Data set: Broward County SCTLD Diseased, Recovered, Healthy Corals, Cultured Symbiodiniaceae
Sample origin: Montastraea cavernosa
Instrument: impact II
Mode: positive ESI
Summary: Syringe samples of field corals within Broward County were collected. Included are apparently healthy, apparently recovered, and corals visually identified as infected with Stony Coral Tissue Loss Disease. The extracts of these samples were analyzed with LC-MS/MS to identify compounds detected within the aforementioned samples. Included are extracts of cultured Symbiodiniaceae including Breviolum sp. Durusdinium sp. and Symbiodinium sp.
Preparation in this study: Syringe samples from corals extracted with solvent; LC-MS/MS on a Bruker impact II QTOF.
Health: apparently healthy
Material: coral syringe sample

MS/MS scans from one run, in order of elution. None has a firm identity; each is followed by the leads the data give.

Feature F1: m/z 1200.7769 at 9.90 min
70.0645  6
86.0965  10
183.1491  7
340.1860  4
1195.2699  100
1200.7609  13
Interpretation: Fragments with one fitting formula: 86.0965 C5H12N+, 70.0645 C4H8N+. No confident formula. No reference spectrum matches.

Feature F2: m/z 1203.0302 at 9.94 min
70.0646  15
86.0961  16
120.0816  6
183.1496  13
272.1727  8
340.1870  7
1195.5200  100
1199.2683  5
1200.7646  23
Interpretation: Fragments with one fitting formula: 120.0816 C8H10N+, 86.0961 C5H12N+, 70.0646 C4H8N+. Possible markers: 86.0961 (leucine or isoleucine immonium), 70.0646 (proline immonium). No confident formula. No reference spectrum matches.

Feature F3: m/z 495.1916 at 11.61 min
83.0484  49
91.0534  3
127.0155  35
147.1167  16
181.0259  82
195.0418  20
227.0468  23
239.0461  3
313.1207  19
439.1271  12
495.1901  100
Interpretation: Mass differences fit C4H8 to 439.1271. Fragments with one fitting formula: 147.1167 C11H15+. Candidate ion formulas, none certain: C21H37O9P2+, score 0.21. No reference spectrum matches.
